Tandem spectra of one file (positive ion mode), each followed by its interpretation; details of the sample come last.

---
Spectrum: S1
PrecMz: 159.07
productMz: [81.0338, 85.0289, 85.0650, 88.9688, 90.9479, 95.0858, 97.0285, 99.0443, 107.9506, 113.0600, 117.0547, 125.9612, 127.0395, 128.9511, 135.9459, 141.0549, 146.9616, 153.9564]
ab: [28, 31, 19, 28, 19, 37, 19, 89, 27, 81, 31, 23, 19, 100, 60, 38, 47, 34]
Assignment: Likely inorganic or metal-containing ion. A better scan would help confirm this. Estimated probability 0.78. RT 128 s.

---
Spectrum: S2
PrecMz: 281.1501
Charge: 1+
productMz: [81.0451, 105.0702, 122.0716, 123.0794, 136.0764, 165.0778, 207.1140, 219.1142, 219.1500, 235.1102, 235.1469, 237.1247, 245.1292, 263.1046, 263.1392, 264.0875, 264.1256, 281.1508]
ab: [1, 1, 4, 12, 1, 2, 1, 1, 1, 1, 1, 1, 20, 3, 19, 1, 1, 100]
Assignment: Low-mass fragments fit 136.0764 C8H10NO+, 122.0716 C6H8N3+. RT 129 s.

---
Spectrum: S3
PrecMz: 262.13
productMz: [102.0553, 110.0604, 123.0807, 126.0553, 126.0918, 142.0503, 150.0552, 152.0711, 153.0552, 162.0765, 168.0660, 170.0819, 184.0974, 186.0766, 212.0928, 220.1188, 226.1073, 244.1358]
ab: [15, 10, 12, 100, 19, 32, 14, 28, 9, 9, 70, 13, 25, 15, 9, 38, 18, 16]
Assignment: Low-mass fragments fit 170.0819 C8H12NO3+, 162.0765 C6H12NO4+, 142.0503 C6H8NO3+, 126.0918 C7H12NO+, 126.0553 C6H8NO2+, 123.0807 C8H11O+, 110.0604 C6H8NO+, 102.0553 C4H8NO2+. RT 130 s.

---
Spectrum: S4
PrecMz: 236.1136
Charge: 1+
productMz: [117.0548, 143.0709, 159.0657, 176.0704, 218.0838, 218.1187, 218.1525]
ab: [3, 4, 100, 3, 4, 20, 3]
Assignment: Low-mass fragments fit 159.0657 C7H11O4+. RT 131 s.

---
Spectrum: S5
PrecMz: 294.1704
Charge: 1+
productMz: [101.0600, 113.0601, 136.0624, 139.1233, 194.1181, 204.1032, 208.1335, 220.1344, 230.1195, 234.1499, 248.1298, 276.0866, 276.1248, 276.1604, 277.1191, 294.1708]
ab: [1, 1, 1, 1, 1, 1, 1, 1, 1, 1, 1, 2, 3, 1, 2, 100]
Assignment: Low-mass fragments fit 139.1233 C8H15N2+, 136.0624 C5H6N5+, 113.0601 C6H9O2+, 101.0600 C5H9O2+. Often a marker: 136.0624 (protonated adenine); isomers are possible. RT 131 s.

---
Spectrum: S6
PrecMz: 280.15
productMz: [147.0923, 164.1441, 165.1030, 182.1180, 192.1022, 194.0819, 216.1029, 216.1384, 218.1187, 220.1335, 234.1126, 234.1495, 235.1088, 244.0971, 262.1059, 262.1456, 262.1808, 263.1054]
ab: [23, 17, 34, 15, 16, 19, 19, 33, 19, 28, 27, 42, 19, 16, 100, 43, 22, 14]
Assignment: Low-mass fragments fit 165.1030 C9H13N2O+, 164.1441 C11H18N+, 147.0923 C9H11N2+. RT 132 s.

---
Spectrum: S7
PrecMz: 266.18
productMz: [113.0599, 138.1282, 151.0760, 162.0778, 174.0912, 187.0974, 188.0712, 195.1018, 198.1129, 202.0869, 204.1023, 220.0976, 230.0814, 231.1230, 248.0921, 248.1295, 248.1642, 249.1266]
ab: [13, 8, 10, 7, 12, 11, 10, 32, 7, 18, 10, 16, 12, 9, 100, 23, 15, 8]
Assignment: Unknown. RT 132 s.

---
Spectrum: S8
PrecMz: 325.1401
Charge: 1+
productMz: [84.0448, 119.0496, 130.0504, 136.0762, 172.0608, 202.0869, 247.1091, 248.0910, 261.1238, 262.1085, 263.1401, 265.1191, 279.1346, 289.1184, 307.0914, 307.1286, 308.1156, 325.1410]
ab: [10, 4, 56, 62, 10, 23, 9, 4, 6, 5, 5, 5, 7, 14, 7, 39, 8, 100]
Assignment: Low-mass fragments fit 136.0762 C8H10NO+, 130.0504 C5H8NO3+, 84.0448 C4H6NO+. Often a marker: 136.0762 (tyrosine immonium), 84.0448 (glutamate or glutamine fragment); isomers are possible. RT 133 s.

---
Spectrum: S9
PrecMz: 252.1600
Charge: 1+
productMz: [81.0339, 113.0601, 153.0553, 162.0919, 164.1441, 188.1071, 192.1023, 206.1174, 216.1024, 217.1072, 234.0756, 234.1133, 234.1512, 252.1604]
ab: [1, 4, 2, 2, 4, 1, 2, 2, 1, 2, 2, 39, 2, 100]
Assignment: Low-mass fragments fit 164.1441 C11H18N+, 153.0553 C8H9O3+, 113.0601 C6H9O2+. RT 134 s.

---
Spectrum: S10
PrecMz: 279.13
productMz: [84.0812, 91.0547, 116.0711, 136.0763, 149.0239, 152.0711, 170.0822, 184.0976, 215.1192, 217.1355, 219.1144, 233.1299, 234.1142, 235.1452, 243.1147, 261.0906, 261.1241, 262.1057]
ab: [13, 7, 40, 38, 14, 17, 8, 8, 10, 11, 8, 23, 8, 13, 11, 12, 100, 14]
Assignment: Low-mass fragments fit 152.0711 C8H10NO2+, 116.0711 C5H10NO2+, 91.0547 C7H7+, 84.0812 C5H10N+. RT 134 s.

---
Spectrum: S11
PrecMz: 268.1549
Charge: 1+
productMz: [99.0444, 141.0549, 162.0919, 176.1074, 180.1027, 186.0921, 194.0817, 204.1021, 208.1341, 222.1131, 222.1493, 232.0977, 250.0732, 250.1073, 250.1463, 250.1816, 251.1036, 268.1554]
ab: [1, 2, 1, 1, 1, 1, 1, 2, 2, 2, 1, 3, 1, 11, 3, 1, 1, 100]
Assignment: Low-mass fragments fit 141.0549 C7H9O3+, 99.0444 C5H7O2+. RT 134 s.

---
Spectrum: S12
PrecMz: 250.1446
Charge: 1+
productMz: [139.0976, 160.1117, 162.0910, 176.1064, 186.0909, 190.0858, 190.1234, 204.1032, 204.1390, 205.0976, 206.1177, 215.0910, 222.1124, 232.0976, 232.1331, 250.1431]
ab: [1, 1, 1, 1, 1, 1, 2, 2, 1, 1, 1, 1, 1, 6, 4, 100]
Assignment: Unassigned. RT 135 s.

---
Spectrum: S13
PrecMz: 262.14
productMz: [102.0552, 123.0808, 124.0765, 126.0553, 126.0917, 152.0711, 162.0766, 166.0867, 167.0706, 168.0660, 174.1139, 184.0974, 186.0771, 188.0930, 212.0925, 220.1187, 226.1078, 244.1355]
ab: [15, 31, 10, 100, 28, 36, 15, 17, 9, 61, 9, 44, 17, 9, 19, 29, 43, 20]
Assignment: Low-mass fragments fit 168.0660 C8H10NO3+, 162.0766 C6H12NO4+, 152.0711 C8H10NO2+, 126.0917 C7H12NO+, 126.0553 C6H8NO2+, 124.0765 C7H10NO+, 123.0808 C8H11O+, 102.0552 C4H8NO2+. RT 135 s.

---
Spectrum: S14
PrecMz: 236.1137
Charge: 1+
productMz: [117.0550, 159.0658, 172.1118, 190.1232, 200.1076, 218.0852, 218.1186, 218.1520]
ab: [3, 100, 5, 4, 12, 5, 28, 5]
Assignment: Low-mass fragments fit 159.0658 C7H11O4+. RT 137 s.

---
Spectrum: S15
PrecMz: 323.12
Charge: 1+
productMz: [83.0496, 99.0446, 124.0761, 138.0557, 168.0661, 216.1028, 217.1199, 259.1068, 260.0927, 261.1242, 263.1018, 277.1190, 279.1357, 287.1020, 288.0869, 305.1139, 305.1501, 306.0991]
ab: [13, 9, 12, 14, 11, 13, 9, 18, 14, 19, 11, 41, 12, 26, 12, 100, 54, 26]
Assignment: Low-mass fragments fit 168.0661 C8H10NO3+, 124.0761 C7H10NO+, 99.0446 C5H7O2+, 83.0496 C5H7O+. RT 138 s.

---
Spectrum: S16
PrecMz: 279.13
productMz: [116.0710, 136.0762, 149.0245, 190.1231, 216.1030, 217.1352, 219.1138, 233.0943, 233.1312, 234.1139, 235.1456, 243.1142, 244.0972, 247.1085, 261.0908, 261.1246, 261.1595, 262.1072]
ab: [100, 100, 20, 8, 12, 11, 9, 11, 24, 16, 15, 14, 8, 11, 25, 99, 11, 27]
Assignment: Low-mass fragments fit 116.0710 C5H10NO2+. RT 139 s.

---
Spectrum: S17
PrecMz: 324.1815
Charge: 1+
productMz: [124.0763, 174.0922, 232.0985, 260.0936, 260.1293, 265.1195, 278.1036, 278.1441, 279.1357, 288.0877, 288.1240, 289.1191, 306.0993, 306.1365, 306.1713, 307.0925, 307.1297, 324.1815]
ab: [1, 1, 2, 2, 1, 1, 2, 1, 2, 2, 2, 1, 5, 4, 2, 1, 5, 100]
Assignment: Low-mass fragments fit 124.0763 C7H10NO+. RT 140 s.

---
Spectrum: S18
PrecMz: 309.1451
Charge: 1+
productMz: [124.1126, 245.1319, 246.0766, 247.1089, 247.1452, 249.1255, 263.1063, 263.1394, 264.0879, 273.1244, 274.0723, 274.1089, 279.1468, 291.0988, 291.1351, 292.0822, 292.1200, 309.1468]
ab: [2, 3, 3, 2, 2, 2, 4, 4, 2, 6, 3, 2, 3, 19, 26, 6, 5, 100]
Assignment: Low-mass fragments fit 124.1126 C8H14N+. RT 140 s.

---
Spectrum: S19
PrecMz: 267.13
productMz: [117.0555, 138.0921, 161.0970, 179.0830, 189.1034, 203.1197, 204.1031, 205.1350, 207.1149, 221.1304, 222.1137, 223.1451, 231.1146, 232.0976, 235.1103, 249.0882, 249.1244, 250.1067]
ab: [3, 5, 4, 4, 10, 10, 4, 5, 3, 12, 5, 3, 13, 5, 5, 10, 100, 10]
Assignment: Likely calcium adduct ion: CaC10H27O3S+. Estimated probability 0.51. RT 141 s.

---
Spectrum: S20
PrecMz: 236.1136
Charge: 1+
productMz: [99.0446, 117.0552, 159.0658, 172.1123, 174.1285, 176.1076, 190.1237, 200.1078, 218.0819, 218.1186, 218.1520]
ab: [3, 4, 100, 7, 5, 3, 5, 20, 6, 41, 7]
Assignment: Low-mass fragments fit 159.0658 C7H11O4+. RT 143 s.

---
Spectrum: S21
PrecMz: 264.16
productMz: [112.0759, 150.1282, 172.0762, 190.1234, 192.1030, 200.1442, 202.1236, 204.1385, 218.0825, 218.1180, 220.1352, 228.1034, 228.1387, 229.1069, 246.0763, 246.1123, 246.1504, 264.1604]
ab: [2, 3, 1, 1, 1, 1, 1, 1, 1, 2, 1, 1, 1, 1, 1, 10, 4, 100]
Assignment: Low-mass fragments fit 150.1282 C10H16N+, 112.0759 C6H10NO+. RT 144 s.

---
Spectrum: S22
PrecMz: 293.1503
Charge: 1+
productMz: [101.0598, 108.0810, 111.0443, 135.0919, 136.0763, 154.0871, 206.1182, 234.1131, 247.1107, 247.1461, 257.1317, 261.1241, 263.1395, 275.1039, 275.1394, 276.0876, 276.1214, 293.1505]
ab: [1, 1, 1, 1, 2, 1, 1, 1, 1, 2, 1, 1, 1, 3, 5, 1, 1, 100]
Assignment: Low-mass fragments fit 154.0871 C8H12NO2+, 136.0763 C8H10NO+, 135.0919 C8H11N2+, 111.0443 C6H7O2+, 108.0810 C7H10N+, 101.0598 C5H9O2+. Often a marker: 136.0763 (tyrosine immonium); isomers are possible. RT 145 s.

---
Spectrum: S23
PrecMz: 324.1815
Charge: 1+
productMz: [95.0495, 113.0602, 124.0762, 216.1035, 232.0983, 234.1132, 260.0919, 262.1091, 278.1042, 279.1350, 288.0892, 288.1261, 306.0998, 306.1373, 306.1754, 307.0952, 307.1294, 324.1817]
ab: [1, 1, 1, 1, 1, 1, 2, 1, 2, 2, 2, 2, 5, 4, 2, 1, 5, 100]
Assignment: Low-mass fragments fit 124.0762 C7H10NO+, 113.0602 C6H9O2+, 95.0495 C6H7O+. RT 147 s.

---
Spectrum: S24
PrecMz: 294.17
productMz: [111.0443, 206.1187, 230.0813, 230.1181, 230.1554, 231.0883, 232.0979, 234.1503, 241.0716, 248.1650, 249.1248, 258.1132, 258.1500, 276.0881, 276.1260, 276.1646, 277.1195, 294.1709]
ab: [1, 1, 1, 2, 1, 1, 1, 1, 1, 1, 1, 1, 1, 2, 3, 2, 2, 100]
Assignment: Low-mass fragments fit 111.0443 C6H7O2+. RT 148 s.

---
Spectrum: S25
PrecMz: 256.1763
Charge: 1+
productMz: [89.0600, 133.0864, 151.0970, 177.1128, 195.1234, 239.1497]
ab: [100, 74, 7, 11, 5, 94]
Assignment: Low-mass fragments fit 151.0970 C6H15O4+. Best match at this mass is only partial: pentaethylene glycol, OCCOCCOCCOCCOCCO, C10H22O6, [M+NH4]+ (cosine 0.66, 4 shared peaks). RT 148 s.

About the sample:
Source given for the study: environmental samples
Acquired on: Q Exactive
Sample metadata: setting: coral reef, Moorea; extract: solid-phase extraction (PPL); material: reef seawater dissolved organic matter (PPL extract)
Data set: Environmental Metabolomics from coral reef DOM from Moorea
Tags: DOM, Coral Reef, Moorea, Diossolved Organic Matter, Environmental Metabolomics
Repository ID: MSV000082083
